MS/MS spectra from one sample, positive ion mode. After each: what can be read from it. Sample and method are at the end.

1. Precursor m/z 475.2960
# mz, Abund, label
475.2961, 37, C28H44O4P+ precursor
433.3363, 9, 
420.2379, 23, 
419.2357, 57, C24H36O4P+ (C4H8 lost)
418.8248, 7, 
382.1852, 8, 
373.1798, 7, 
365.1749, 13, 
364.1729, 22, 
363.1727, 100, C20H28O4P+
308.1501, 11, 
307.1100, 43, C16H20O4P+
278.9009, 8, 
269.0578, 7, 
252.0490, 11, 
251.0481, 80, 
175.0158, 7, C6H8O4P+
147.1203, 7, 
Result: Ion C28H44O4P+, likely [M+H]+ of C28H43O4P; structure open. RT 7.6 min.
Chance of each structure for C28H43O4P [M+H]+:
bis(2,4-ditert-butylphenyl) hydrogen phosphate, CC(C)(C)c1ccc(OP(=O)(O)Oc2ccc(C(C)(C)C)cc2C(C)(C)C)c(C(C)(C)C)c1 (30%)
bis(2,6-ditert-butylphenyl) hydrogen phosphate, CC(C)(C)c1cccc(C(C)(C)C)c1OP(=O)(O)Oc1c(C(C)(C)C)cccc1C(C)(C)C (7%)
CC(C)(C)CC(C)(C)c1ccc(OP(=O)(O)Oc2ccc(C(C)(C)CC(C)(C)C)cc2)cc1 (4%)
bis(3,5-ditert-butylphenyl) hydrogen phosphate, CC(C)(C)c1cc(OP(=O)(O)Oc2cc(C(C)(C)C)cc(C(C)(C)C)c2)cc(C(C)(C)C)c1 (3%)
none of these (56%)

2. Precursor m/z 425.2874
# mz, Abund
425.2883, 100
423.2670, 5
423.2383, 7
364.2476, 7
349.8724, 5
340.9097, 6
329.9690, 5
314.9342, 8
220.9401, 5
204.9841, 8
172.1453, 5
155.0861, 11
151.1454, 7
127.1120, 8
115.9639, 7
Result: Tentative composition C22H42NaO6+. Another ion of the same compound would help confirm this. RT 7.6 min.

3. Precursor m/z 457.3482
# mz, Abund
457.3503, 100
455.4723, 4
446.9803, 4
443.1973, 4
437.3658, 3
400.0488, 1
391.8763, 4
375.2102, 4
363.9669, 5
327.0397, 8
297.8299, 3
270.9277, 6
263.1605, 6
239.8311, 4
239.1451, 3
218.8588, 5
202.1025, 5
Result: Ion formula C24H50NaO6+; adduct and structure open. Another ion of the same compound would help confirm this. RT 7.6 min.

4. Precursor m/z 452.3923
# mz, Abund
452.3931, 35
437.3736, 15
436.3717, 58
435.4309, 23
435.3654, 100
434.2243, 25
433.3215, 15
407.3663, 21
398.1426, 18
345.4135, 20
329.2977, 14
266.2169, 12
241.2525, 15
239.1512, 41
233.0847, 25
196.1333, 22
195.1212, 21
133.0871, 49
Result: Ion formula C24H54NO6+; adduct and structure open. A better scan would help confirm this. RT 7.6 min.

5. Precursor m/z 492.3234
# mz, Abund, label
476.3066, 13, C28H45O4P+•
475.2973, 74, C28H44O4P+ (NH3 lost)
425.2906, 11, 
421.2354, 10, C23H36NO4P+•
420.2403, 14, 
419.2380, 51, 
365.1711, 9, 
364.1720, 30, 
363.1709, 100, C20H28O4P+
333.1146, 11, 
331.8351, 11, 
308.1081, 18, 
307.1095, 73, C16H20O4P+
300.8187, 9, 
269.0431, 10, 
252.0490, 20, 
251.0466, 81, C12H12O4P+
233.0440, 9, 
Result: [M+NH4]+ of C28H43O4P; a weak lead is bis(2,4-ditert-butylphenyl) hydrogen phosphate, CC(C)(C)c1ccc(OP(=O)(O)Oc2ccc(C(C)(C)C)cc2C(C)(C)C)c(C(C)(C)C)c1 or something close to it. RT 7.6 min.
Chance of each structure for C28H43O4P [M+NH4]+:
bis(2,4-ditert-butylphenyl) hydrogen phosphate, CC(C)(C)c1ccc(OP(=O)(O)Oc2ccc(C(C)(C)C)cc2C(C)(C)C)c(C(C)(C)C)c1 (36%)
bis(2,6-ditert-butylphenyl) hydrogen phosphate, CC(C)(C)c1cccc(C(C)(C)C)c1OP(=O)(O)Oc1c(C(C)(C)C)cccc1C(C)(C)C (4%)
bis(3,5-ditert-butylphenyl) hydrogen phosphate, CC(C)(C)c1cc(OP(=O)(O)Oc2cc(C(C)(C)C)cc(C(C)(C)C)c2)cc(C(C)(C)C)c1 (3%)
none of these (57%)

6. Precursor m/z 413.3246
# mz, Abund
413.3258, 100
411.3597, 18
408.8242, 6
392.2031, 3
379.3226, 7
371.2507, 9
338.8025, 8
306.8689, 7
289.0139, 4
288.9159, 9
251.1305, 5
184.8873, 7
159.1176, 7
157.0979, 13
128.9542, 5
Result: Ion formula C22H46NaO5+; adduct and structure open. Another ion of the same compound would help confirm this. RT 7.7 min.

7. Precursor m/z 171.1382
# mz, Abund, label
171.1384, 100, C10H19O2+ precursor
130.9645, 8, 
101.0606, 11, C5H9O2+ (C5H10 lost)
Result: Ion C10H19O2+, likely [M+H]+ of C10H18O2; structure open. A better scan would help confirm this. RT 7.7 min.
Chance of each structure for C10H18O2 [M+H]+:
3,7-Dimethyl-2-octenoic acid, CC(=CC(=O)O)CCCC(C)C (7%)
2-Methylbutyl 3-methyl-2-butenoate, CCC(C)COC(=O)C=C(C)C (6%)
Isoamyl senecioate, CC(C)=CC(=O)OCCC(C)C (5%)
none of these (82%)

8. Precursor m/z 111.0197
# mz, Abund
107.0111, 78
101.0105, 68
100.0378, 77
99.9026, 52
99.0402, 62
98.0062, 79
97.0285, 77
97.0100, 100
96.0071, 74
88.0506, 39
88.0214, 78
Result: Tentative composition C2H8O3P+. A better scan would help confirm this. Some main peaks are unassigned, so the spectrum may be mixed. RT 7.7 min.

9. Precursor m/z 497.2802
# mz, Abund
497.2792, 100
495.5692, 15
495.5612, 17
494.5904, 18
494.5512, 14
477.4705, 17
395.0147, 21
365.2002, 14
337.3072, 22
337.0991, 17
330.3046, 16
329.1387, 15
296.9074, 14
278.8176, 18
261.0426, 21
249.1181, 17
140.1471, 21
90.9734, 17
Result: Tentative composition C28H43NaO4P+. Another ion of the same compound would help confirm this. Some main peaks are unassigned, so the spectrum may be mixed. RT 7.7 min.

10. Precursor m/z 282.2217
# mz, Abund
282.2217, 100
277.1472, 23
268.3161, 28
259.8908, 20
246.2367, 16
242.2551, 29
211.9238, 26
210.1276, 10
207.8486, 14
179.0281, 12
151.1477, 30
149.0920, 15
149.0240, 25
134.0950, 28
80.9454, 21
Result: Ion formula C20H28N+; adduct and structure open. A better scan would help confirm this. RT 7.8 min.

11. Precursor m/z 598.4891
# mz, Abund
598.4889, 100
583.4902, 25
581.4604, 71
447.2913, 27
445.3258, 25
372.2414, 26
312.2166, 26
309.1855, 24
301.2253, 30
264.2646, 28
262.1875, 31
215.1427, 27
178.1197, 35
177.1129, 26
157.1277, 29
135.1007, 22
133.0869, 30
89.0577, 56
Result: Tentative composition C31H68NO9+. RT 7.9 min.

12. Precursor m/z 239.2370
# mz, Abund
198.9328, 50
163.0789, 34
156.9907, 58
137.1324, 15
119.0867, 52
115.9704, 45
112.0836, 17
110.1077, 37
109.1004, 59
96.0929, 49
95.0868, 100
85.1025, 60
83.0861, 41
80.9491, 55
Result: Ion C16H31O+, likely [M+H]+ of C16H30O; structure open. RT 7.9 min.

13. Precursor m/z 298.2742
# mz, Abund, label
275.2566, 26, 
258.2533, 18, 
257.3080, 21, 
257.2471, 100, C16H33O2+ (C2H3N lost)
257.0784, 12, 
240.2438, 40, 
239.2383, 48, C16H31O+ (C2H5NO lost)
187.1730, 14, 
162.9063, 18, 
159.1401, 17, 
123.1130, 23, 
109.0983, 12, 
107.0852, 20, C8H11+
103.0911, 14, 
97.1011, 15, C7H13+
95.0854, 31, C7H11+
89.0722, 16, 
89.0553, 16, 
Result: Ion formula C18H36NO2+; adduct and structure open. A better scan would help confirm this. RT 7.9 min.

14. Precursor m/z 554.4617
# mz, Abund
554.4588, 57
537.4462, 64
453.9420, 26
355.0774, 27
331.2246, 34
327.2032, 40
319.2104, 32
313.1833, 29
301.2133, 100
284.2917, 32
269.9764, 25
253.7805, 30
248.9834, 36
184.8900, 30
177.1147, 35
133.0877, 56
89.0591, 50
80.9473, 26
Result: Ion formula C29H64NO8+; adduct and structure open. A better scan would help confirm this. Some main peaks are unassigned, so the spectrum may be mixed. RT 7.9 min.

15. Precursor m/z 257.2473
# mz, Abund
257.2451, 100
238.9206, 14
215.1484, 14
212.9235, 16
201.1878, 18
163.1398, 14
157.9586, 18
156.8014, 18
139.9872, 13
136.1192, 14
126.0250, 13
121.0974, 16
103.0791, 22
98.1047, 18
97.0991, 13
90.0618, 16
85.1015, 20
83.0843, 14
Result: Tentative composition C16H33O2+. Some main peaks are unassigned, so the spectrum may be mixed. RT 7.9 min.

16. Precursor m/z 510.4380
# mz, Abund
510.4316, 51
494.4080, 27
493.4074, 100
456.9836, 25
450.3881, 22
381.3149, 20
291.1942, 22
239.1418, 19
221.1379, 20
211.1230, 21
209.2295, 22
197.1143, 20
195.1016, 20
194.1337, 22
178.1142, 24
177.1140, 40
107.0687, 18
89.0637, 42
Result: Tentative composition C27H60NO7+. A better scan would help confirm this. Some main peaks are unassigned, so the spectrum may be mixed. RT 7.9 min.

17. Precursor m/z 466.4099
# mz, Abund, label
466.4130, 27, C25H56NO6+ precursor
451.3886, 10, 
449.4590, 9, 
449.3862, 100, C25H53O6+ (NH3 lost)
355.2361, 9, 
304.0822, 9, 
256.1707, 10, 
240.1698, 9, 
239.1481, 29, C10H23O6+
231.1371, 11, 
228.0226, 9, 
221.1409, 9, 
177.1155, 19, 
133.1047, 14, 
133.0852, 35, 
124.0886, 10, 
117.0883, 13, 
89.0590, 24, 
Result: Tentative composition C25H56NO6+. Another ion of the same compound would help confirm this. RT 8.0 min.

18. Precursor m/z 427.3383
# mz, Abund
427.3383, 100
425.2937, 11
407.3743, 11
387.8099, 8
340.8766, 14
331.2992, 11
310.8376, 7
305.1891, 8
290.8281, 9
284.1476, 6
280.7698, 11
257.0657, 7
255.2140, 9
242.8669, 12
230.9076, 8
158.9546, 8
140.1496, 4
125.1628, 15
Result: Tentative composition C25H47O5+. A better scan would help confirm this. RT 8.0 min.

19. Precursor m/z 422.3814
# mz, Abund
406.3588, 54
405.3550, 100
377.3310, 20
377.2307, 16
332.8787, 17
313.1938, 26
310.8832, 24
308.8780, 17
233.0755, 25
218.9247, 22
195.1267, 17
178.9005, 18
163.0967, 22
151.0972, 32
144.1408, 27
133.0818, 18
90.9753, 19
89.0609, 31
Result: Tentative composition C23H52NO5+. A better scan would help confirm this. Some main peaks are unassigned, so the spectrum may be mixed. RT 8.0 min.

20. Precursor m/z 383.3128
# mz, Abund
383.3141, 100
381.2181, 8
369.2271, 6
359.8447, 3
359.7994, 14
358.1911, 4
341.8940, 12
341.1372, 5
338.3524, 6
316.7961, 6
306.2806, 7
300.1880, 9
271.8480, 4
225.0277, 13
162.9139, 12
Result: Ion formula C21H44NaO4+; adduct and structure open. Another ion of the same compound would help confirm this. RT 8.0 min.

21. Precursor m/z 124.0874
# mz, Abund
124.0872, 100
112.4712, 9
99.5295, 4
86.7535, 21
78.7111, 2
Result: Tentative composition C6H10N3+. A better scan would help confirm this. RT 8.0 min.

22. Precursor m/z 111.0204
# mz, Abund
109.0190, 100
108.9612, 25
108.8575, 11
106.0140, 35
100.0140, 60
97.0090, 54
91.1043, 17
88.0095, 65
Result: Tentative composition C2H8O3P+. A better scan would help confirm this. Some main peaks are unassigned, so the spectrum may be mixed. RT 8.1 min.

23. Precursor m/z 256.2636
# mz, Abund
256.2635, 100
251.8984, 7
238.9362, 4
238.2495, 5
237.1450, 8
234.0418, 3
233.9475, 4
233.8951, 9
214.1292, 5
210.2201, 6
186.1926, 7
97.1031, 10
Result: Tentative composition C16H34NO+. RT 8.2 min.

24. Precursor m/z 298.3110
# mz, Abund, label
298.3116, 17, C19H40NO+ precursor
258.8727, 5, 
258.2653, 5, 
257.2950, 6, 
257.2673, 18, 
256.7787, 4, 
256.3043, 5, 
256.2619, 100, C16H34NO+ (C3H6 lost)
255.9670, 2, 
255.2106, 2, 
233.8955, 3, 
195.1182, 4, 
184.8871, 2, 
162.9189, 4, 
100.8567, 3, 
95.0841, 4, 
Result: Tentative composition C19H40NO+. A better scan would help confirm this. RT 8.2 min.

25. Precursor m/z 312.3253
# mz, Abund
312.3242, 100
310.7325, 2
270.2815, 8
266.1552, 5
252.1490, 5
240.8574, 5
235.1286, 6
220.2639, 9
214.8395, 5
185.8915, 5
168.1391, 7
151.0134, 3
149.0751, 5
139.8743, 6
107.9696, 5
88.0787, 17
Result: Tentative composition C20H42NO+. A better scan would help confirm this. RT 8.4 min.

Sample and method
Species named by the depositors: Homo sapiens
MS platform: maXis
Preparation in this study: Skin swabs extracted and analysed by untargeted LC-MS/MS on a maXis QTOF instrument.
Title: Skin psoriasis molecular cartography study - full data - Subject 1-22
